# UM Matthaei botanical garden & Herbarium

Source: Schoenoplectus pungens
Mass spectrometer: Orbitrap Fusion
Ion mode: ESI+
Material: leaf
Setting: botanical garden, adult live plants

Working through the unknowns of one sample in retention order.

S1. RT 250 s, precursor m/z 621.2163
113.0211 15 C3H6NaO3+
144.0033 9
177.0553 15 C10H9O3+
185.0416 15 C6H10NaO5+
201.0369 76 C6H10NaO6+
203.0525 133 C6H12NaO6+
205.0473 46 C9H10NaO4+
231.0619 13 C11H12NaO4+
232.0704 240 C11H13NaO4+•
233.0782 76 C11H14NaO4+
249.0730 27 C11H14NaO5+
381.1148 97 C16H22NaO9+
395.1314 85 C17H24NaO9+
411.1403 157 C21H24NaO7+
441.1503 21 C22H26NaO8+
458.9255 10
459.1621 127 C22H28NaO9+
621.2150 999 C28H38NaO14+ precursor
Which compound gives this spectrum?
[M+Na]+ of C28H38O14; a weak lead is COc1cc(C(O)C(COC2OC(CO)C(O)C(O)C2O)Oc2c(OC)cc(C=CCO)cc2OC)cc(OC)c1O or something close to it. (p = 0.52)

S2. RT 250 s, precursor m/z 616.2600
93.0338 38
121.0649 22
125.0596 25
149.0597 107 C9H9O2+
153.0908 43 C9H13O2+
161.0597 114 C10H9O2+
167.0702 21
177.0544 149 C10H9O3+
181.0857 180 C10H13O3+
191.0700 143 C11H11O3+
193.0858 141 C11H13O3+
209.0806 999 C11H13O4+
383.1475 24
387.1427 21
What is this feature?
[M+NH4]+ of C28H38O14; a weak lead is COc1cc(C=CCO)cc(OC)c1OC(CO)C(O)c1cc(OC)c(OC2OC(CO)C(O)C(O)C2O)c(OC)c1 or something close to it. Likely class: Lignan glycosides. (p = 0.52).
Structure candidates for C28H38O14 [M+NH4]+, most likely first: COc1cc(C=CCO)cc(OC)c1OC(CO)C(O)c1cc(OC)c(OC2OC(CO)C(O)C(O)C2O)c(OC)c1, p=0.11 | COc1cc(C(O)C(COC2OC(CO)C(O)C(O)C2O)Oc2c(OC)cc(C=CCO)cc2OC)cc(OC)c1O, p=0.09 | COc1cc(C(O)C(CO)Oc2c(OC)cc(C=CCOC3OC(CO)C(O)C(O)C3O)cc2OC)cc(OC)c1O, p=0.04 | COc1cc(C(O)C(COC2C(O)OC(CO)C(O)C2O)Oc2c(OC)cc(C=CCO)cc2OC)cc(OC)c1O, p=0.03 | none of these, p=0.73

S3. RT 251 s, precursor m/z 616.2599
93.0339 29
121.0649 24
125.0598 20
149.0596 111 C9H9O2+
153.0909 55 C9H13O2+
161.0594 59 C10H9O2+
177.0546 167 C10H9O3+
181.0856 187 C10H13O3+
191.0703 49 C11H11O3+
193.0857 48 C11H13O3+
209.0806 999 C11H13O4+
369.1348 29
383.1495 28
387.1443 27
What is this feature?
[M+NH4]+ of C28H38O14; a weak lead is COc1cc(C=CCO)cc(OC)c1OC(CO)C(O)c1cc(OC)c(OC2OC(CO)C(O)C(O)C2O)c(OC)c1 or something close to it. (p = 0.52).
Structure candidates for C28H38O14 [M+NH4]+, most likely first: COc1cc(C=CCO)cc(OC)c1OC(CO)C(O)c1cc(OC)c(OC2OC(CO)C(O)C(O)C2O)c(OC)c1, p=0.11 | COc1cc(C(O)C(COC2OC(CO)C(O)C(O)C2O)Oc2c(OC)cc(C=CCO)cc2OC)cc(OC)c1O, p=0.09 | COc1cc(C(O)C(CO)Oc2c(OC)cc(C=CCOC3OC(CO)C(O)C(O)C3O)cc2OC)cc(OC)c1O, p=0.04 | COc1cc(C(O)C(COC2C(O)OC(CO)C(O)C2O)Oc2c(OC)cc(C=CCO)cc2OC)cc(OC)c1O, p=0.03 | none of these, p=0.73

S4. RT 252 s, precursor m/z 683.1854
55.9507 53
101.9152 65
176.0831 100
193.0857 131 C11H13O3+
307.0482 202
309.0627 156
317.0650 242 C16H13O7+
325.0596 151
365.8080 68
411.0942 93 C18H19O11+
427.1065 192 C15H23O14+
445.1157 342 C22H21O10+
463.1288 107 C15H27O16+
475.1293 223 C16H27O16+
477.1480 156
487.1264 983 C24H23O11+
505.1375 999
561.9209 67
637.1775 357 C29H33O16+
What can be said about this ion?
Best ion formula, uncertain: C30H35O18+. A better scan would help confirm this. (p = 0.70)

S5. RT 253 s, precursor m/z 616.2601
93.0338 38
121.0648 22
149.0597 100 C9H9O2+
153.0909 57 C9H13O2+
161.0596 25
167.0703 20
177.0545 179 C10H9O3+
181.0856 161 C10H13O3+
191.0702 24
193.0862 29
209.0806 999 C11H13O4+
383.1491 23
387.1424 35
Best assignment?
[M+NH4]+ of C28H38O14; a weak lead is COc1cc(C=CCO)cc(OC)c1OC(CO)C(O)c1cc(OC)c(OC2OC(CO)C(O)C(O)C2O)c(OC)c1 or something close to it. Likely class: Lignan glycosides. (p = 0.52).
Structure candidates for C28H38O14 [M+NH4]+, most likely first: COc1cc(C=CCO)cc(OC)c1OC(CO)C(O)c1cc(OC)c(OC2OC(CO)C(O)C(O)C2O)c(OC)c1, p=0.11 | COc1cc(C(O)C(COC2OC(CO)C(O)C(O)C2O)Oc2c(OC)cc(C=CCO)cc2OC)cc(OC)c1O, p=0.09 | COc1cc(C(O)C(CO)Oc2c(OC)cc(C=CCOC3OC(CO)C(O)C(O)C3O)cc2OC)cc(OC)c1O, p=0.04 | COc1cc(C(O)C(COC2C(O)OC(CO)C(O)C2O)Oc2c(OC)cc(C=CCO)cc2OC)cc(OC)c1O, p=0.03 | none of these, p=0.73

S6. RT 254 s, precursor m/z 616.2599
85.0290 23
93.0340 27
121.0649 21
149.0600 87 C9H9O2+
153.0911 50 C9H13O2+
161.0594 101 C10H9O2+
177.0547 131 C10H9O3+
181.0858 181 C10H13O3+
191.0701 64 C11H11O3+
193.0858 151 C11H13O3+
209.0806 999 C11H13O4+
387.1444 22
Annotation?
[M+NH4]+ of C28H38O14; a weak lead is COc1cc(C=CCO)cc(OC)c1OC(CO)C(O)c1cc(OC)c(OC2OC(CO)C(O)C(O)C2O)c(OC)c1 or something close to it. Likely class: Lignan glycosides. (p = 0.52).
Structure candidates for C28H38O14 [M+NH4]+, most likely first: COc1cc(C=CCO)cc(OC)c1OC(CO)C(O)c1cc(OC)c(OC2OC(CO)C(O)C(O)C2O)c(OC)c1, p=0.11 | COc1cc(C(O)C(COC2OC(CO)C(O)C(O)C2O)Oc2c(OC)cc(C=CCO)cc2OC)cc(OC)c1O, p=0.09 | COc1cc(C(O)C(CO)Oc2c(OC)cc(C=CCOC3OC(CO)C(O)C(O)C3O)cc2OC)cc(OC)c1O, p=0.04 | COc1cc(C(O)C(COC2C(O)OC(CO)C(O)C2O)Oc2c(OC)cc(C=CCO)cc2OC)cc(OC)c1O, p=0.03 | none of these, p=0.73

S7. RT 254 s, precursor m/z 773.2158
71.0498 71 C4H7O+
85.0289 175 C4H5O2+
127.0387 28
129.0547 76 C6H9O3+
145.0496 37
147.0654 27
303.0496 999 C15H11O7+
311.0546 166 C17H11O6+
Best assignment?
C33H41O21+; most likely C33H40O21 as [M+H]+. No structure assigned. Likely class: Flavonoids. (p = 0.97).
Structure candidates for C33H40O21 [M+H]+, most likely first: CC1OC(OC2C(Oc3c(-c4ccc(O)c(O)c4)oc4cc(OC5OC(CO)C(O)C(O)C5O)cc(O)c4c3=O)OC(CO)C(O)C2O)C(O)C(O)C1O, p=0.08 | CC1OC(OCC2OC(Oc3c(-c4ccc(O)cc4)oc4cc(O)c(OC5OC(CO)C(O)C(O)C5O)c(O)c4c3=O)C(O)C(O)C2O)C(O)C(O)C1O, p=0.04 | CC1OC(OCC2OC(Oc3cc(O)c4c(=O)c(OC5OC(CO)C(O)C(O)C5O)c(-c5ccc(O)c(O)c5)oc4c3)C(O)C(O)C2O)C(O)C(O)C1O, p=0.03 | none of these, p=0.85

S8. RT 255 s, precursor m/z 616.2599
93.0337 26
121.0650 28
125.0597 22
149.0599 89 C9H9O2+
153.0912 44 C9H13O2+
161.0595 186 C10H9O2+
177.0544 147 C10H9O3+
181.0858 156 C10H13O3+
191.0703 105 C11H11O3+
193.0859 268 C11H13O3+
209.0806 999 C11H13O4+
Best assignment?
[M+NH4]+ of C28H38O14; a weak lead is COc1cc(C=CCO)cc(OC)c1OC(CO)C(O)c1cc(OC)c(OC2OC(CO)C(O)C(O)C2O)c(OC)c1 or something close to it. Likely class: Lignan glycosides. (p = 0.52).
Structure candidates for C28H38O14 [M+NH4]+, most likely first: COc1cc(C=CCO)cc(OC)c1OC(CO)C(O)c1cc(OC)c(OC2OC(CO)C(O)C(O)C2O)c(OC)c1, p=0.11 | COc1cc(C(O)C(COC2OC(CO)C(O)C(O)C2O)Oc2c(OC)cc(C=CCO)cc2OC)cc(OC)c1O, p=0.09 | COc1cc(C(O)C(CO)Oc2c(OC)cc(C=CCOC3OC(CO)C(O)C(O)C3O)cc2OC)cc(OC)c1O, p=0.04 | COc1cc(C(O)C(COC2C(O)OC(CO)C(O)C2O)Oc2c(OC)cc(C=CCO)cc2OC)cc(OC)c1O, p=0.03 | none of these, p=0.73

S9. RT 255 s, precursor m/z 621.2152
103.0171 9
113.0202 8
120.1510 9
121.0288 9 C7H5O2+
177.0546 12 C10H9O3+
185.0424 14 C6H10NaO5+
201.0371 55 C6H10NaO6+
203.0519 85 C6H12NaO6+
205.0470 67 C9H10NaO4+
228.0789 9
232.0704 220 C11H13NaO4+•
233.0777 78 C11H14NaO4+
249.0733 36 C11H14NaO5+
301.9057 12
381.1149 109 C16H22NaO9+
393.1161 13 C17H22NaO9+
395.1315 103 C17H24NaO9+
411.1401 124 C21H24NaO7+
441.1519 18 C22H26NaO8+
459.1618 163 C22H28NaO9+
621.2148 999 C28H38NaO14+ precursor
Identity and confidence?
[M+Na]+ of C28H38O14; a weak lead is COc1cc(C(O)C(COC2OC(CO)C(O)C(O)C2O)Oc2c(OC)cc(C=CCO)cc2OC)cc(OC)c1O or something close to it. (p = 0.52)

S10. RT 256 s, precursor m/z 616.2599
93.0339 25
121.0647 22
149.0597 94 C9H9O2+
153.0909 59 C9H13O2+
161.0596 210 C10H9O2+
177.0545 156 C10H9O3+
181.0859 156 C10H13O3+
191.0701 110 C11H11O3+
193.0858 294 C11H13O3+
209.0807 999 C11H13O4+
Which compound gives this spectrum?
[M+NH4]+ of C28H38O14; a weak lead is COc1cc(C=CCO)cc(OC)c1OC(CO)C(O)c1cc(OC)c(OC2OC(CO)C(O)C(O)C2O)c(OC)c1 or something close to it. Likely class: Lignan glycosides. (p = 0.52).
Structure candidates for C28H38O14 [M+NH4]+, most likely first: COc1cc(C=CCO)cc(OC)c1OC(CO)C(O)c1cc(OC)c(OC2OC(CO)C(O)C(O)C2O)c(OC)c1, p=0.11 | COc1cc(C(O)C(COC2OC(CO)C(O)C(O)C2O)Oc2c(OC)cc(C=CCO)cc2OC)cc(OC)c1O, p=0.09 | COc1cc(C(O)C(CO)Oc2c(OC)cc(C=CCOC3OC(CO)C(O)C(O)C3O)cc2OC)cc(OC)c1O, p=0.04 | COc1cc(C(O)C(COC2C(O)OC(CO)C(O)C2O)Oc2c(OC)cc(C=CCO)cc2OC)cc(OC)c1O, p=0.03 | none of these, p=0.73

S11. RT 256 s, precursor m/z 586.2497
93.0340 45 C6H5O+
121.0654 23
125.0599 25
149.0601 122 C9H9O2+
153.0913 73 C9H13O2+
161.0595 103 C10H9O2+
177.0546 174 C10H9O3+
179.0707 25
181.0859 176 C10H13O3+
191.0701 72 C11H11O3+
193.0858 131 C11H13O3+
209.0807 999 C11H13O4+
Identity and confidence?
[M+NH4]+ of C27H36O13; a weak lead is Citrusin B, COc1cc(C(O)C(CO)Oc2c(OC)cc(C=CCO)cc2OC)ccc1OC1OC(CO)C(O)C(O)C1O or something close to it. (p = 0.52).
Structure candidates for C27H36O13 [M+NH4]+, most likely first: Citrusin B, COc1cc(C(O)C(CO)Oc2c(OC)cc(C=CCO)cc2OC)ccc1OC1OC(CO)C(O)C(O)C1O, p=0.30 | Guaiacylglycerol beta-sinapyl ether 7-O-glucoside, COc1cc(C(OC2OC(CO)C(O)C(O)C2O)C(CO)Oc2c(OC)cc(C=CCO)cc2OC)ccc1O, p=0.11 | COc1cc(C(O)C(CO)Oc2c(OC)cc(C=CCOC3OC(CO)C(O)C(O)C3O)cc2OC)ccc1O, p=0.03 | none of these, p=0.56

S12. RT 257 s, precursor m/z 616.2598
73.9742 20
106.0417 24
113.1453 30
121.0653 30
125.0601 31
149.0597 109 C9H9O2+
153.0910 52 C9H13O2+
161.0595 63 C10H9O2+
167.0710 53 C9H11O3+
177.0546 169 C10H9O3+
181.0857 203 C10H13O3+
193.0859 154 C11H13O3+
209.0808 999 C11H13O4+
267.7466 26
301.2639 26
383.1490 177
401.1575 41
447.1259 28
593.1891 38
Best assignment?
[M+NH4]+ of C28H38O14; a weak lead is COc1cc(C=CCO)cc(OC)c1OC(CO)C(O)c1cc(OC)c(OC2OC(CO)C(O)C(O)C2O)c(OC)c1 or something close to it. Likely class: Lignan glycosides. (p = 0.52).
Structure candidates for C28H38O14 [M+NH4]+, most likely first: COc1cc(C=CCO)cc(OC)c1OC(CO)C(O)c1cc(OC)c(OC2OC(CO)C(O)C(O)C2O)c(OC)c1, p=0.11 | COc1cc(C(O)C(COC2OC(CO)C(O)C(O)C2O)Oc2c(OC)cc(C=CCO)cc2OC)cc(OC)c1O, p=0.09 | COc1cc(C(O)C(CO)Oc2c(OC)cc(C=CCOC3OC(CO)C(O)C(O)C3O)cc2OC)cc(OC)c1O, p=0.04 | COc1cc(C(O)C(COC2C(O)OC(CO)C(O)C2O)Oc2c(OC)cc(C=CCO)cc2OC)cc(OC)c1O, p=0.03 | none of these, p=0.73

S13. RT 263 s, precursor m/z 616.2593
93.0338 33
121.0650 27
125.0599 23
149.0596 116 C9H9O2+
153.0908 56 C9H13O2+
177.0545 173 C10H9O3+
181.0858 185 C10H13O3+
209.0806 999 C11H13O4+
387.1431 23
Identity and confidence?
[M+NH4]+ of C28H38O14; a weak lead is COc1cc(C=CCO)cc(OC)c1OC(CO)C(O)c1cc(OC)c(OC2OC(CO)C(O)C(O)C2O)c(OC)c1 or something close to it. Likely class: Lignan glycosides. (p = 0.52).
Structure candidates for C28H38O14 [M+NH4]+, most likely first: COc1cc(C=CCO)cc(OC)c1OC(CO)C(O)c1cc(OC)c(OC2OC(CO)C(O)C(O)C2O)c(OC)c1, p=0.11 | COc1cc(C(O)C(COC2OC(CO)C(O)C(O)C2O)Oc2c(OC)cc(C=CCO)cc2OC)cc(OC)c1O, p=0.09 | COc1cc(C(O)C(CO)Oc2c(OC)cc(C=CCOC3OC(CO)C(O)C(O)C3O)cc2OC)cc(OC)c1O, p=0.04 | COc1cc(C(O)C(COC2C(O)OC(CO)C(O)C2O)Oc2c(OC)cc(C=CCO)cc2OC)cc(OC)c1O, p=0.03 | none of these, p=0.73

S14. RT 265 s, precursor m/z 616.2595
93.0339 49 C6H5O+
121.0648 28
125.0599 27
149.0597 102 C9H9O2+
153.0902 52 C9H13O2+
177.0546 176 C10H9O3+
181.0859 187 C10H13O3+
193.0860 26
209.0807 999 C11H13O4+
387.1437 24
What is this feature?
[M+NH4]+ of C28H38O14; a weak lead is COc1cc(C=CCO)cc(OC)c1OC(CO)C(O)c1cc(OC)c(OC2OC(CO)C(O)C(O)C2O)c(OC)c1 or something close to it. Likely class: Lignan glycosides. (p = 0.52).
Structure candidates for C28H38O14 [M+NH4]+, most likely first: COc1cc(C=CCO)cc(OC)c1OC(CO)C(O)c1cc(OC)c(OC2OC(CO)C(O)C(O)C2O)c(OC)c1, p=0.11 | COc1cc(C(O)C(COC2OC(CO)C(O)C(O)C2O)Oc2c(OC)cc(C=CCO)cc2OC)cc(OC)c1O, p=0.09 | COc1cc(C(O)C(CO)Oc2c(OC)cc(C=CCOC3OC(CO)C(O)C(O)C3O)cc2OC)cc(OC)c1O, p=0.04 | COc1cc(C(O)C(COC2C(O)OC(CO)C(O)C2O)Oc2c(OC)cc(C=CCO)cc2OC)cc(OC)c1O, p=0.03 | none of these, p=0.73

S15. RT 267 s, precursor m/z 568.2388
167.0703 999 C9H11O3+
175.0755 239 C11H11O2+
179.0700 148 C10H11O3+
187.0760 136 C12H11O2+
191.0699 75 C11H11O3+
205.0859 84 C12H13O3+
214.0490 36
223.0959 43 C12H15O4+
248.7603 37
309.1108 74 C19H17O4+
321.1120 45
341.1378 309 C20H21O5+
353.1369 108
359.1493 150 C20H23O6+
371.1487 139 C21H23O6+
What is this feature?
[M+NH4]+ of C27H34O12; a weak lead is Scorzonoside, COc1cc(C2Oc3c(OC)cc(C=CCO)cc3C2CO)cc(OC)c1OC1OC(CO)C(O)C(O)C1O or something close to it. Likely class: 2-arylbenzofuran flavonoids. (p = 0.52).
Structure candidates for C27H34O12 [M+NH4]+, most likely first: Scorzonoside, COc1cc(C2Oc3c(OC)cc(C=CCO)cc3C2CO)cc(OC)c1OC1OC(CO)C(O)C(O)C1O, p=0.13 | COc1cc(C2Oc3c(OC)cc(C=CCO)cc3C2COC2OC(CO)C(O)C(O)C2O)cc(OC)c1O, p=0.04 | none of these, p=0.83

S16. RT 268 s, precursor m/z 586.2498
66.8949 23
82.8699 24
93.0340 41 C6H5O+
125.0603 35
149.0599 107 C9H9O2+
153.0916 49 C9H13O2+
161.0590 25
177.0547 174 C10H9O3+
181.0857 164 C10H13O3+
209.0807 999 C11H13O4+
217.0871 32
335.1178 62 C10H23O12+
335.1515 39
Best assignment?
[M+NH4]+ of C27H36O13; a weak lead is Citrusin B, COc1cc(C(O)C(CO)Oc2c(OC)cc(C=CCO)cc2OC)ccc1OC1OC(CO)C(O)C(O)C1O or something close to it. (p = 0.52).
Structure candidates for C27H36O13 [M+NH4]+, most likely first: Citrusin B, COc1cc(C(O)C(CO)Oc2c(OC)cc(C=CCO)cc2OC)ccc1OC1OC(CO)C(O)C(O)C1O, p=0.30 | Guaiacylglycerol beta-sinapyl ether 7-O-glucoside, COc1cc(C(OC2OC(CO)C(O)C(O)C2O)C(CO)Oc2c(OC)cc(C=CCO)cc2OC)ccc1O, p=0.11 | COc1cc(C(O)C(CO)Oc2c(OC)cc(C=CCOC3OC(CO)C(O)C(O)C3O)cc2OC)ccc1O, p=0.03 | none of these, p=0.56
